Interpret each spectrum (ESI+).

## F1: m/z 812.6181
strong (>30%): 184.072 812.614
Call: Likely the lipid PC 38:3 (C46H86NO8P, [M+H]+). A better scan would help confirm this. Retention 298 s. Collision energy 20.
Peaks:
- 184.072 C5H15NO4P+
- 812.614 C46H87NO8P+ (precursor)

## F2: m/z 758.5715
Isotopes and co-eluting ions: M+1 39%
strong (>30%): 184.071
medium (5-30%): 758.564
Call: Ion formula probably C42H81NO8P+. Class: Glycerophospholipids. Retention 298 s. Collision energy 20.

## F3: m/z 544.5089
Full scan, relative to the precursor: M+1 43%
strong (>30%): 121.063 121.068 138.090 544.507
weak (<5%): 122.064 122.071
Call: Ion formula C36H66NO2+; adduct and structure open. Some main peaks are unassigned, so the spectrum may be mixed. Retention 298 s. Collision energy 20.

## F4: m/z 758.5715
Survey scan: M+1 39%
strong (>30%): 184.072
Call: Likely the lipid PC 34:2 (C42H80NO8P, [M+H]+). Retention 299 s. Collision energy 20.
Peaks:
- 184.072 C5H15NO4P+

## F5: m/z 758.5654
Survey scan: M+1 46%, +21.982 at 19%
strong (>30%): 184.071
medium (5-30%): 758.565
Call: Tentatively the lipid PC 34:2 (C42H80NO8P, [M+H]+). Retention 300 s. Collision energy 20.
Peaks:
- 184.071 C5H15NO4P+
- 758.565 C42H81NO8P+ (precursor)

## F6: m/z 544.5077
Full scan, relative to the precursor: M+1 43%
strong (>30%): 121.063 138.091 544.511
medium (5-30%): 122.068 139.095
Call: [M+H]+ of C36H65NO2; a weak lead is N-[2-(4-hydroxyphenyl)ethyl]octacosanamide, CCCCCCCCCCCCCCCCCCCCCCCCCCCC(=O)NCCc1ccc(O)cc1 or something close to it. Class: Phenols. Retention 300 s. Collision energy 20.
Ranked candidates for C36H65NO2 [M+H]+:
- N-[2-(4-hydroxyphenyl)ethyl]octacosanamide, CCCCCCCCCCCCCCCCCCCCCCCCCCCC(=O)NCCc1ccc(O)cc1 0.56
- none of these 0.44
Peaks:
- 121.063 C8H9O+
- 138.091 C8H12NO+
- 544.511 C36H66NO2+ (precursor)

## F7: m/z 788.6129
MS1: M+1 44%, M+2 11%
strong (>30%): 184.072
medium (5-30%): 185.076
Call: Likely formula C44H86NO8P ([M+H]+, ion C44H87NO8P+). Class: Glycerophospholipids. A better scan would help confirm this. Retention 300 s. Collision energy 20.
Peaks:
- 184.072 C5H15NO4P+

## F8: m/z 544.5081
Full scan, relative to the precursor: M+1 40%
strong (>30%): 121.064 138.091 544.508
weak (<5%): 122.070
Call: [M+H]+ of C36H65NO2; a weak lead is N-[2-(4-hydroxyphenyl)ethyl]octacosanamide, CCCCCCCCCCCCCCCCCCCCCCCCCCCC(=O)NCCc1ccc(O)cc1 or something close to it. Class: Phenols. Retention 301 s. Collision energy 20.
Ranked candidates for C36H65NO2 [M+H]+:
- N-[2-(4-hydroxyphenyl)ethyl]octacosanamide, CCCCCCCCCCCCCCCCCCCCCCCCCCCC(=O)NCCc1ccc(O)cc1 0.55
- none of these 0.45
Peaks:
- 121.064 C8H9O+
- 138.091 C8H12NO+
- 544.508 C36H66NO2+ (precursor)

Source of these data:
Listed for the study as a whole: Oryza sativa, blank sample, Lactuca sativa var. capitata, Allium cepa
Acquired on: Waters Xevo G2 Q-Tof
Sample: growth med: soil (promix and vermiculite); organism: Allium tuberosum; tissue: leaf, stem
Title: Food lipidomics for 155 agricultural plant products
